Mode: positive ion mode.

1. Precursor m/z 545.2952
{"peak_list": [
  {"mz": 86.0957, "intensity": 170, "label": "C5H12N+"},
  {"mz": 120.0778, "intensity": 242},
  {"mz": 136.0741, "intensity": 236},
  {"mz": 159.0905, "intensity": 124, "label": "C10H11N2+"},
  {"mz": 173.1268, "intensity": 186, "label": "C8H17N2O2+"},
  {"mz": 183.1470, "intensity": 74, "label": "C10H19N2O+"},
  {"mz": 185.0907, "intensity": 83, "label": "C8H13N2O3+"},
  {"mz": 187.1437, "intensity": 95, "label": "C9H19N2O2+"},
  {"mz": 191.1159, "intensity": 343, "label": "C11H15N2O+"},
  {"mz": 201.1227, "intensity": 169, "label": "C9H17N2O3+"},
  {"mz": 215.1360, "intensity": 181, "label": "C10H19N2O3+"},
  {"mz": 219.1109, "intensity": 342, "label": "C12H15N2O2+"},
  {"mz": 229.1523, "intensity": 999, "label": "C11H21N2O3+"},
  {"mz": 230.1558, "intensity": 102},
  {"mz": 233.1490, "intensity": 62, "label": "C10H21N2O4+"},
  {"mz": 298.1741, "intensity": 67, "label": "C14H24N3O4+"},
  {"mz": 328.2194, "intensity": 98, "label": "C16H30N3O4+"},
  {"mz": 469.2481, "intensity": 69}
]}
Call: Ion formula probably C28H41N4O7+. This ion alone may not settle the call. Estimated probability 0.60. Eluted at 222 s.

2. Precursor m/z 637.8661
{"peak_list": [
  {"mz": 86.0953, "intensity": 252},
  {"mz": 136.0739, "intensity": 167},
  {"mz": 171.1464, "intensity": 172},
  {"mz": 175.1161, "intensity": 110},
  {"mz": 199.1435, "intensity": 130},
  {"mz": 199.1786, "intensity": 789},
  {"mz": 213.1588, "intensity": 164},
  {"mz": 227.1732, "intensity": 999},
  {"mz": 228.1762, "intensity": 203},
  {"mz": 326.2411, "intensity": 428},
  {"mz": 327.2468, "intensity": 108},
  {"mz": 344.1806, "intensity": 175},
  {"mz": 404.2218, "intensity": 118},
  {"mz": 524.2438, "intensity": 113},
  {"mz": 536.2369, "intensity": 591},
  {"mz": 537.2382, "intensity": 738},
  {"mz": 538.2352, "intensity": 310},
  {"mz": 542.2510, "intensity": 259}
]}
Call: Small ions: 86.0953 C5H12N+. No formula scored well. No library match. Eluted at 234 s.

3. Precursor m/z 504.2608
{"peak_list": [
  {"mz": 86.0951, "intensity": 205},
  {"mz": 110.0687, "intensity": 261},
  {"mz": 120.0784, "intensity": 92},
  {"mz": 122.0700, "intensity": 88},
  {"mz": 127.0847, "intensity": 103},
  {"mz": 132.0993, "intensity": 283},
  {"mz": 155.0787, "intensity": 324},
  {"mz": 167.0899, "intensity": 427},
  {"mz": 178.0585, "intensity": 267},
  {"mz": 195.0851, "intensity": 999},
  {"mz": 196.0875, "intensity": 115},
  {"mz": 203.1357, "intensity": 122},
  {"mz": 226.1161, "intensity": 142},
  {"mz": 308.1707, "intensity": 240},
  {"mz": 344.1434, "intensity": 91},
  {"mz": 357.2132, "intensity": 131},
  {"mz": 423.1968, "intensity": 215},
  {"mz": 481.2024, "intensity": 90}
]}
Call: Small ions: 86.0951 C5H12N+. No formula scored well. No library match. Eluted at 208 s.

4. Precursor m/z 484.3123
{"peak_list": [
  {"mz": 70.0647, "intensity": 53, "label": "C4H8N+"},
  {"mz": 72.0802, "intensity": 94, "label": "C4H10N+"},
  {"mz": 86.0940, "intensity": 141},
  {"mz": 110.0705, "intensity": 85, "label": "C5H8N3+"},
  {"mz": 120.0773, "intensity": 157},
  {"mz": 129.0995, "intensity": 135},
  {"mz": 136.0726, "intensity": 77},
  {"mz": 143.1140, "intensity": 274},
  {"mz": 155.0798, "intensity": 74, "label": "C7H11N2O2+"},
  {"mz": 157.0944, "intensity": 132},
  {"mz": 171.1098, "intensity": 140},
  {"mz": 215.1369, "intensity": 999, "label": "C10H19N2O3+"},
  {"mz": 216.1388, "intensity": 138},
  {"mz": 221.1242, "intensity": 81},
  {"mz": 229.1536, "intensity": 355, "label": "C11H21N2O3+"},
  {"mz": 230.1497, "intensity": 70},
  {"mz": 235.1104, "intensity": 70, "label": "C17H15O+"},
  {"mz": 244.0910, "intensity": 87, "label": "C9H14N3O5+"}
]}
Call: Ion C23H42N5O6+, likely [M+H]+ of C23H41N5O6; structure open. This scan alone may not settle the call. Estimated probability 0.75. Eluted at 205 s.

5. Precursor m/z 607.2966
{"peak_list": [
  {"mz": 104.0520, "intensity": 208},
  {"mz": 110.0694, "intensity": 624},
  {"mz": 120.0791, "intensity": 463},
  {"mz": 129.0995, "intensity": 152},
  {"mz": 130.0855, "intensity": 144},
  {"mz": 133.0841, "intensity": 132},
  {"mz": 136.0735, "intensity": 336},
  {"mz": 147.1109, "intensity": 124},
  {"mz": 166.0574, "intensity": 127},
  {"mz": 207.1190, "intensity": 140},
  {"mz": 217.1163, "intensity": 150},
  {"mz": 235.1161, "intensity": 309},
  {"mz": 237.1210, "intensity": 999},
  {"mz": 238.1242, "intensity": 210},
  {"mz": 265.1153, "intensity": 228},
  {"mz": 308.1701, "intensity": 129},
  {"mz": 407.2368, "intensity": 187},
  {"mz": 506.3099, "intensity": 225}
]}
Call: No formula scored well. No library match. Eluted at 203 s.

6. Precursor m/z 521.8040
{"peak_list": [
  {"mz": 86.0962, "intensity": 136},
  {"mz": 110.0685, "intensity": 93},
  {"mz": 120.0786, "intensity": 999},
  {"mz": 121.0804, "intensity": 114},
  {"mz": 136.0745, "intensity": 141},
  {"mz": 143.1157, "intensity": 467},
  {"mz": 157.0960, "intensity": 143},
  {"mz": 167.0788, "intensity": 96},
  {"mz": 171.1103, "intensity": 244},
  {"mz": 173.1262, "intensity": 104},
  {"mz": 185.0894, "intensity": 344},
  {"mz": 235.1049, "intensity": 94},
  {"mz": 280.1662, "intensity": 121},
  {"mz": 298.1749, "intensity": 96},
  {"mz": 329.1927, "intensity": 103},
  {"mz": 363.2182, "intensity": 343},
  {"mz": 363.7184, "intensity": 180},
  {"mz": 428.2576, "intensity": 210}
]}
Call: Small ions: 86.0962 C5H12N+. No formula scored well. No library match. Eluted at 214 s.

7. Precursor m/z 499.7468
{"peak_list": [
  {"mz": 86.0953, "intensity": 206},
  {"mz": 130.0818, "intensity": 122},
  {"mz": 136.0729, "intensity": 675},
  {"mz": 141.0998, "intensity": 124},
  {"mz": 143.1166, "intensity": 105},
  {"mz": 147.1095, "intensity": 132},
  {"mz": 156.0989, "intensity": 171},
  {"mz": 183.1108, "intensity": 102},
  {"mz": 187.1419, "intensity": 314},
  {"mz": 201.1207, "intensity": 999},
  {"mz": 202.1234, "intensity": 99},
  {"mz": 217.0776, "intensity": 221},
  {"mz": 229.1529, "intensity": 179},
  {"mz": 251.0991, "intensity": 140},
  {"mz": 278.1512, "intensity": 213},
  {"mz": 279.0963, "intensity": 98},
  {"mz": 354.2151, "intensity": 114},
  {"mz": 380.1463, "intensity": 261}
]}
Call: Small ions: 86.0953 C5H12N+. No formula scored well. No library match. Eluted at 216 s.

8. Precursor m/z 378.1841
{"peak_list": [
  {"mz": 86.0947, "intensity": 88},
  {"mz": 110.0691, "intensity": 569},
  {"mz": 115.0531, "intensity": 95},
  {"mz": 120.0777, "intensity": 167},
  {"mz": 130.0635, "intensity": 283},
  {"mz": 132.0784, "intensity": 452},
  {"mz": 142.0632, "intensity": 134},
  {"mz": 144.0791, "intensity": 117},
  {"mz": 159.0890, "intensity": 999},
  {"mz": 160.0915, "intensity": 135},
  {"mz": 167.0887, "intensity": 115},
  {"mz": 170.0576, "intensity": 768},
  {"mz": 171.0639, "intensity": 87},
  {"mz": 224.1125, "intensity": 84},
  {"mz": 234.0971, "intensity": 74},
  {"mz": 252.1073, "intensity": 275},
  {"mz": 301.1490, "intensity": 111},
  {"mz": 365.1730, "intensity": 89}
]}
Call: Small ions: 144.0791 C10H10N+, 130.0635 C9H8N+, 115.0531 C9H7+, 86.0947 C5H12N+. No formula scored well. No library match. Eluted at 218 s.

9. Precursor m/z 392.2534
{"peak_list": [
  {"mz": 86.0943, "intensity": 109, "label": "C5H12N+"},
  {"mz": 110.0698, "intensity": 37},
  {"mz": 120.0789, "intensity": 999},
  {"mz": 121.0819, "intensity": 104},
  {"mz": 143.1153, "intensity": 34},
  {"mz": 233.1615, "intensity": 255, "label": "C14H21N2O+"},
  {"mz": 245.1826, "intensity": 33},
  {"mz": 313.1507, "intensity": 90}
]}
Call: [M+H]+ of C21H33N3O4; a weak lead is Phe-Leu-Ile, CCC(C)C(NC(=O)C(CC(C)C)NC(=O)C(N)Cc1ccccc1)C(=O)O or something close to it. Likely class: Polypeptides. Estimated probability 0.52. Eluted at 229 s.

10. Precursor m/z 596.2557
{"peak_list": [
  {"mz": 126.0197, "intensity": 140, "label": "C2H8NO3S+"},
  {"mz": 159.1145, "intensity": 41, "label": "C12H15+"},
  {"mz": 199.1450, "intensity": 54, "label": "C15H19+"},
  {"mz": 208.0612, "intensity": 112, "label": "C7H14NO4S+"},
  {"mz": 209.1306, "intensity": 59, "label": "C16H17+"},
  {"mz": 213.1609, "intensity": 57, "label": "C16H21+"},
  {"mz": 227.1411, "intensity": 135, "label": "C16H19O+"},
  {"mz": 227.1767, "intensity": 47, "label": "C17H23+"},
  {"mz": 241.1927, "intensity": 38},
  {"mz": 319.2401, "intensity": 161},
  {"mz": 320.2438, "intensity": 37},
  {"mz": 337.2511, "intensity": 488},
  {"mz": 338.2543, "intensity": 126},
  {"mz": 462.2666, "intensity": 999},
  {"mz": 463.2698, "intensity": 302},
  {"mz": 464.2685, "intensity": 76},
  {"mz": 480.2768, "intensity": 74}
]}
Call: [M+H]+ of C26H45NO10S2; a weak lead is 3-Sulfocholyltaurine, CC(CCC(=O)NCCS(=O)(=O)O)C1CCC2C3C(O)CC4CC(OS(=O)(=O)O)CCC4(C)C3CC(O)C12C or something close to it. Likely class: Steroids and steroid derivatives. Estimated probability 0.53. Eluted at 232 s.
Possible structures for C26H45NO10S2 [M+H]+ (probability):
- 3-Sulfocholyltaurine, CC(CCC(=O)NCCS(=O)(=O)O)C1CCC2C3C(O)CC4CC(OS(=O)(=O)O)CCC4(C)C3CC(O)C12C 0.40
- CC(CCC(=O)NCCS(=O)(=O)O)C1CCC2C3C(OS(=O)(=O)O)CC4CC(O)CCC4(C)C3CC(O)C12C 0.13
- CC(CCC(=O)NCCS(=O)(=O)O)C1CCC2C3C(OS(=O)(=O)O)C(O)C4CC(O)CCC4(C)C3CCC12C 0.06
- none of these 0.41

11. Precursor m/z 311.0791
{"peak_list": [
  {"mz": 92.0476, "intensity": 74, "label": "C6H6N+"},
  {"mz": 108.0426, "intensity": 322, "label": "C6H6NO+"},
  {"mz": 127.0485, "intensity": 35},
  {"mz": 154.0584, "intensity": 146, "label": "C6H8N3O2+"},
  {"mz": 155.0666, "intensity": 93},
  {"mz": 156.0089, "intensity": 306, "label": "C6H6NO2S+"},
  {"mz": 156.0741, "intensity": 999, "label": "C6H10N3O2+"},
  {"mz": 157.0462, "intensity": 36},
  {"mz": 157.0772, "intensity": 64},
  {"mz": 173.0555, "intensity": 63},
  {"mz": 218.0211, "intensity": 69, "label": "C6H8N3O4S+ loss of C6H7N"},
  {"mz": 230.0769, "intensity": 55},
  {"mz": 245.1010, "intensity": 106, "label": "C12H13N4O2+ loss of H2O2S"},
  {"mz": 311.0781, "intensity": 154, "label": "C12H15N4O4S+ (precursor)"}
]}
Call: Likely Sulfadimethoxine, COc1cc(NS(=O)(=O)c2ccc(N)cc2)nc(OC)n1 (C12H14N4O4S, [M+H]+). Likely class: Benzene and substituted derivatives. Estimated probability 0.79. Eluted at 234 s.
Possible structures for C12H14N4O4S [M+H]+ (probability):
- Sulfadimethoxine, COc1cc(NS(=O)(=O)c2ccc(N)cc2)nc(OC)n1 0.79
- sulphamoprine, COc1cc(OC)nc(NS(=O)(=O)c2ccc(N)cc2)n1 0.09
- Sulfadoxine, COc1ncnc(NS(=O)(=O)c2ccc(N)cc2)c1OC 0.05
- none of these 0.07

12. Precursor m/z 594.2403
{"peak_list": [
  {"mz": 126.0198, "intensity": 178, "label": "C2H8NO3S+"},
  {"mz": 208.0612, "intensity": 291, "label": "C7H14NO4S+"},
  {"mz": 215.1368, "intensity": 116},
  {"mz": 227.1403, "intensity": 197, "label": "C16H19O+"},
  {"mz": 229.1549, "intensity": 71, "label": "C16H21O+"},
  {"mz": 235.1449, "intensity": 81, "label": "C18H19+"},
  {"mz": 253.1561, "intensity": 112, "label": "C18H21O+"},
  {"mz": 317.2243, "intensity": 147},
  {"mz": 335.2356, "intensity": 837},
  {"mz": 336.2384, "intensity": 258},
  {"mz": 352.1534, "intensity": 73, "label": "C18H26NO4S+"},
  {"mz": 353.2448, "intensity": 217},
  {"mz": 354.2517, "intensity": 79},
  {"mz": 460.2499, "intensity": 684},
  {"mz": 461.2528, "intensity": 147},
  {"mz": 478.2609, "intensity": 999},
  {"mz": 479.2657, "intensity": 324},
  {"mz": 480.2624, "intensity": 90}
]}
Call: Ion C26H44NO10S2+, likely [M+H]+ of C26H43NO10S2; structure open. Likely class: Steroids and steroid derivatives. Estimated probability 0.83. Eluted at 227 s.

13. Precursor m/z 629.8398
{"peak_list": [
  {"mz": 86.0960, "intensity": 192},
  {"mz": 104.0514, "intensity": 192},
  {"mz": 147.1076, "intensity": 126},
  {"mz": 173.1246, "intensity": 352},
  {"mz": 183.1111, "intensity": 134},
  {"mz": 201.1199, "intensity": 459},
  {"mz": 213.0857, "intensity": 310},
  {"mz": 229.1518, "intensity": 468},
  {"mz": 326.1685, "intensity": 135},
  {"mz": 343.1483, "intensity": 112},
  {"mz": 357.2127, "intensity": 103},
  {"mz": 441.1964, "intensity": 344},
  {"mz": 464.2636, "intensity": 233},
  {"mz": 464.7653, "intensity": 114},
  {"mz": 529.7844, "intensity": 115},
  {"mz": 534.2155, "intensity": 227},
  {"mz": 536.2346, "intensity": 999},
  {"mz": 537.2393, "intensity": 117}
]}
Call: Small ions: 86.0960 C5H12N+. No formula scored well. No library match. Eluted at 230 s.

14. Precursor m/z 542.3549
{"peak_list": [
  {"mz": 70.0638, "intensity": 46, "label": "C4H8N+"},
  {"mz": 86.0955, "intensity": 106, "label": "C5H12N+"},
  {"mz": 120.0782, "intensity": 94},
  {"mz": 136.0728, "intensity": 124},
  {"mz": 159.0917, "intensity": 39},
  {"mz": 169.1299, "intensity": 43},
  {"mz": 172.1128, "intensity": 36},
  {"mz": 183.1123, "intensity": 49, "label": "C9H15N2O2+"},
  {"mz": 187.1437, "intensity": 213, "label": "C9H19N2O2+"},
  {"mz": 197.1262, "intensity": 168, "label": "C10H17N2O2+"},
  {"mz": 215.1365, "intensity": 999, "label": "C10H19N2O3+"},
  {"mz": 216.1395, "intensity": 110},
  {"mz": 217.1365, "intensity": 62},
  {"mz": 229.1536, "intensity": 74, "label": "C11H21N2O3+"},
  {"mz": 230.1536, "intensity": 38},
  {"mz": 263.1374, "intensity": 39},
  {"mz": 310.2126, "intensity": 41},
  {"mz": 328.2206, "intensity": 77, "label": "C16H30N3O4+"}
]}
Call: Ion C26H48N5O7+, likely [M+H]+ of C26H47N5O7; structure open. Estimated probability 0.86. Eluted at 219 s.

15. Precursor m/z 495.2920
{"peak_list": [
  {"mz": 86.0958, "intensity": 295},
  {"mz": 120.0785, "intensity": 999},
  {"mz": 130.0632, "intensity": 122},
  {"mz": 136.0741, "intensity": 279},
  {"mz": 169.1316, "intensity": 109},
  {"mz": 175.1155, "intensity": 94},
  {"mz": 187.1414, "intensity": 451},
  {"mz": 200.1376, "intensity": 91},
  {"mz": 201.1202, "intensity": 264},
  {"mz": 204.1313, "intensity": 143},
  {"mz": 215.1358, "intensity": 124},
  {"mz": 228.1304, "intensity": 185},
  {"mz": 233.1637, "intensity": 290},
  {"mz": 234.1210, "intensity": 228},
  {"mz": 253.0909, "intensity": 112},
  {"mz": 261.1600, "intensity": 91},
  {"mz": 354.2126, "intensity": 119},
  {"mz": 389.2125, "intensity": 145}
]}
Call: Small ions: 86.0958 C5H12N+. No formula scored well. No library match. Eluted at 216 s.

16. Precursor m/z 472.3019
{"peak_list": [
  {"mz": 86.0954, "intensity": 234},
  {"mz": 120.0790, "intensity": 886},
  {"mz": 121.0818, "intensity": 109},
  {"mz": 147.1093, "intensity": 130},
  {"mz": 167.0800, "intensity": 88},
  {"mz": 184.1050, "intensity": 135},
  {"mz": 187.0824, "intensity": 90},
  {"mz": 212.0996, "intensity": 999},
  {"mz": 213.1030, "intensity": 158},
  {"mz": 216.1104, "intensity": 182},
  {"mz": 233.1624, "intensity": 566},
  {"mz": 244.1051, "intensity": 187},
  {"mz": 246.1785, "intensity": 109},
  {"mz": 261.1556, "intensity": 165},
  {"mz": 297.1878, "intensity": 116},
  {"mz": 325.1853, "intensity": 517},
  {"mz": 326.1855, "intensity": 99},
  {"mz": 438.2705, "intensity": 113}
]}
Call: Small ions: 86.0954 C5H12N+. No formula scored well. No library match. Eluted at 229 s.

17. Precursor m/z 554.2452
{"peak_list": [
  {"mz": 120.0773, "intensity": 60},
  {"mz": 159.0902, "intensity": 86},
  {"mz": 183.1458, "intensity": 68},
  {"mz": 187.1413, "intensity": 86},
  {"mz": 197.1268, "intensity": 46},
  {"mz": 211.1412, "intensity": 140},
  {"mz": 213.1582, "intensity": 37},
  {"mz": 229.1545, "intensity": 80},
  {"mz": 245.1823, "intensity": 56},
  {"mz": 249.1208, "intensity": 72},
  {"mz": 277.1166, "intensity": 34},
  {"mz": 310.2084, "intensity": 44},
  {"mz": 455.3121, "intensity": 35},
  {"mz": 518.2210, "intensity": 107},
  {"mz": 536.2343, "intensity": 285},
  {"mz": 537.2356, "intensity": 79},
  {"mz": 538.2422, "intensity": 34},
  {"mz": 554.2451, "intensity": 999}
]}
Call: Losses from the precursor: H2O to 536.2343, 2 H2O to 518.2210. Formula candidates: C27H37N3NaO8+, score 0.32. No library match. Eluted at 239 s.

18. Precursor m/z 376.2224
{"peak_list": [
  {"mz": 70.0665, "intensity": 73},
  {"mz": 86.0956, "intensity": 123, "label": "C5H12N+"},
  {"mz": 104.0511, "intensity": 155, "label": "C4H10NS+"},
  {"mz": 120.0785, "intensity": 999},
  {"mz": 121.0822, "intensity": 109},
  {"mz": 132.0759, "intensity": 80, "label": "C4H10N3O2+"},
  {"mz": 159.0871, "intensity": 138},
  {"mz": 166.0842, "intensity": 97, "label": "C9H12NO2+"},
  {"mz": 169.1321, "intensity": 80, "label": "C9H17N2O+"},
  {"mz": 170.0595, "intensity": 75, "label": "C11H8NO+"},
  {"mz": 172.1117, "intensity": 381, "label": "C12H14N+"},
  {"mz": 185.1615, "intensity": 96, "label": "C10H21N2O+"},
  {"mz": 217.1325, "intensity": 433},
  {"mz": 221.1263, "intensity": 82},
  {"mz": 229.1519, "intensity": 287, "label": "C11H21N2O3+"},
  {"mz": 263.1367, "intensity": 272},
  {"mz": 264.1412, "intensity": 82},
  {"mz": 279.1694, "intensity": 100}
]}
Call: Ion formula probably C17H34N3O4S+. This scan alone may not settle the call. Estimated probability 0.64. Eluted at 208 s.

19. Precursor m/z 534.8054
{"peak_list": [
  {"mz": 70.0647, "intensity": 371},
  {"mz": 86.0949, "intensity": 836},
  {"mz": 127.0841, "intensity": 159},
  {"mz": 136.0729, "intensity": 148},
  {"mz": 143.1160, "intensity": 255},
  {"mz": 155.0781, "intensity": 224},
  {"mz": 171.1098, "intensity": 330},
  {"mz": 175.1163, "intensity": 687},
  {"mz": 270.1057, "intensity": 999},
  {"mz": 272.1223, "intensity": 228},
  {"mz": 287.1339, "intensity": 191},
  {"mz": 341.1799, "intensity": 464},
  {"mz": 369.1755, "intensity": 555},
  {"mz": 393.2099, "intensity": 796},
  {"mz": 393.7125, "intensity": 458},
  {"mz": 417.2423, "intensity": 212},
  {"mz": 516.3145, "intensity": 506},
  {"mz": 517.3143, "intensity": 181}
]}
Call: Small ions: 86.0949 C5H12N+, 70.0647 C4H8N+. No formula scored well. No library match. Eluted at 208 s.

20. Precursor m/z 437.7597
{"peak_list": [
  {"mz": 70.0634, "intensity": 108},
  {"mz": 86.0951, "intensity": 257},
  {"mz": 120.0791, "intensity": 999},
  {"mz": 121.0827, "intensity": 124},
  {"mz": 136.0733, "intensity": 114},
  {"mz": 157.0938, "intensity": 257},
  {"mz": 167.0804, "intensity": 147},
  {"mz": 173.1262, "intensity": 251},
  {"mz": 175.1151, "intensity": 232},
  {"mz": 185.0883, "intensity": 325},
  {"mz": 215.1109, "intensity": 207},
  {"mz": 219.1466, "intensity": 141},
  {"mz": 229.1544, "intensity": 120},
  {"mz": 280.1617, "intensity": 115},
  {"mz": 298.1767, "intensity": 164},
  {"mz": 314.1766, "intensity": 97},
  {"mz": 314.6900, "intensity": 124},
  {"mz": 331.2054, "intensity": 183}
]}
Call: Small ions: 86.0951 C5H12N+, 70.0634 C4H8N+. No formula scored well. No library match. Eluted at 202 s.

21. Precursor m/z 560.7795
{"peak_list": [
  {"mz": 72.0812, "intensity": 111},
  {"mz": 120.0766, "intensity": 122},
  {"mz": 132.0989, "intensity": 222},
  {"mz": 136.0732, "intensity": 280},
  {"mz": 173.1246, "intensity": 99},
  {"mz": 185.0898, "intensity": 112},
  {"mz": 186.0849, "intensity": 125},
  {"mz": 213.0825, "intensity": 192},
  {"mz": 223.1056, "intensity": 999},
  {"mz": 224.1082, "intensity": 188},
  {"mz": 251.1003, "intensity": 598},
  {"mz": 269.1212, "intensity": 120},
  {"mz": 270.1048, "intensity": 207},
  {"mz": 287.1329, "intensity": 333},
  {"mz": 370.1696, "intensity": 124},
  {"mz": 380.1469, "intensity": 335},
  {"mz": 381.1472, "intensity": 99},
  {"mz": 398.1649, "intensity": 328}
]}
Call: Small ions: 72.0812 C4H10N+. No formula scored well. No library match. Eluted at 223 s.

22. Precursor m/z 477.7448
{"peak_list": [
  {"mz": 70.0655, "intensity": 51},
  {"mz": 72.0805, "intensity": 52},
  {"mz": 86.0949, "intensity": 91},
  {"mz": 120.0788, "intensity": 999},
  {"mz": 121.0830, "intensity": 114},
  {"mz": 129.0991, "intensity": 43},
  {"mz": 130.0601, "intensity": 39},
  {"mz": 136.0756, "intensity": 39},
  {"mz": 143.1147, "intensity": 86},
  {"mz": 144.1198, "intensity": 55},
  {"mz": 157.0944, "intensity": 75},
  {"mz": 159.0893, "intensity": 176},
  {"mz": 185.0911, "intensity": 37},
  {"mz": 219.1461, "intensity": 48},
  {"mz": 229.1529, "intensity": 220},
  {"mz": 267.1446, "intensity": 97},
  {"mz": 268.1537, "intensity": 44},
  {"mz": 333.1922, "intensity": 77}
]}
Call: Small ions: 86.0949 C5H12N+, 72.0805 C4H10N+, 70.0655 C4H8N+. No formula scored well. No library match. Eluted at 210 s.

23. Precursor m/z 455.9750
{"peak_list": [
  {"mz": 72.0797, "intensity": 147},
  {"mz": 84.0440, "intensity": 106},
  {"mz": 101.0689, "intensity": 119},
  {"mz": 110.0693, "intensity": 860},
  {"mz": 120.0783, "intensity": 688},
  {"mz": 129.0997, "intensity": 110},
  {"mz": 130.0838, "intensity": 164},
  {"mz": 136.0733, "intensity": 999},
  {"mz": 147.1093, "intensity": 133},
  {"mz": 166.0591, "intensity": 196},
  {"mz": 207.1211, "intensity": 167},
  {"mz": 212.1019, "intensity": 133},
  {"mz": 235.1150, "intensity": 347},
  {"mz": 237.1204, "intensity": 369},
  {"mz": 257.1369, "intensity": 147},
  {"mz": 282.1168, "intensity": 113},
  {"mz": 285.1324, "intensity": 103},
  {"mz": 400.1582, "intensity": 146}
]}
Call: Small ions: 101.0689 C4H9N2O+, 84.0440 C4H6NO+, 72.0797 C4H10N+. No formula scored well. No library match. Eluted at 203 s.

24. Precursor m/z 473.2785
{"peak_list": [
  {"mz": 120.0785, "intensity": 999},
  {"mz": 121.0809, "intensity": 96},
  {"mz": 143.1152, "intensity": 586, "label": "C7H15N2O+"},
  {"mz": 157.0945, "intensity": 196, "label": "C7H13N2O2+"},
  {"mz": 158.0913, "intensity": 103, "label": "C6H12N3O2+"},
  {"mz": 167.0794, "intensity": 125, "label": "C8H11N2O2+"},
  {"mz": 171.1099, "intensity": 198, "label": "C8H15N2O2+"},
  {"mz": 173.1261, "intensity": 158, "label": "C8H17N2O2+"},
  {"mz": 175.1161, "intensity": 209, "label": "C6H15N4O2+"},
  {"mz": 185.0897, "intensity": 360, "label": "C8H13N2O3+"},
  {"mz": 201.1207, "intensity": 130, "label": "C9H17N2O3+"},
  {"mz": 215.1114, "intensity": 129, "label": "C8H15N4O3+"},
  {"mz": 298.1739, "intensity": 138, "label": "C14H24N3O4+"},
  {"mz": 314.1793, "intensity": 109},
  {"mz": 314.6906, "intensity": 267},
  {"mz": 315.1922, "intensity": 109, "label": "C20H27O3+"},
  {"mz": 331.2063, "intensity": 168},
  {"mz": 444.2926, "intensity": 146}
]}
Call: Ion C22H41N4O5S+, likely [M+H]+ of C22H40N4O5S; structure open. This scan alone may not settle the call. Estimated probability 0.81. Eluted at 209 s.

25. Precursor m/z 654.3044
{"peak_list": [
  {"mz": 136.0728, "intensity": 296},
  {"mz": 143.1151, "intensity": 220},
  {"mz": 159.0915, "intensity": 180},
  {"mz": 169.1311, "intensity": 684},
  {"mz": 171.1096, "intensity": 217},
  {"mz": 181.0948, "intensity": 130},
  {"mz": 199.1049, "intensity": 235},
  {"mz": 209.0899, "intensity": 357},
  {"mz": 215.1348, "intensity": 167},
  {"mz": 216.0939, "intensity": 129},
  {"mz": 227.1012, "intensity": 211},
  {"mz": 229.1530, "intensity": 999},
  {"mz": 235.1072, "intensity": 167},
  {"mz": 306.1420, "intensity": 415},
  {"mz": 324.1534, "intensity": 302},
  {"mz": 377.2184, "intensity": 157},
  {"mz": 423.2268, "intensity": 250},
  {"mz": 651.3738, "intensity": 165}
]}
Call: No formula scored well. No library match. Eluted at 203 s.

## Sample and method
Source: Mus musculus
Mass spectrometer: impact
Preparation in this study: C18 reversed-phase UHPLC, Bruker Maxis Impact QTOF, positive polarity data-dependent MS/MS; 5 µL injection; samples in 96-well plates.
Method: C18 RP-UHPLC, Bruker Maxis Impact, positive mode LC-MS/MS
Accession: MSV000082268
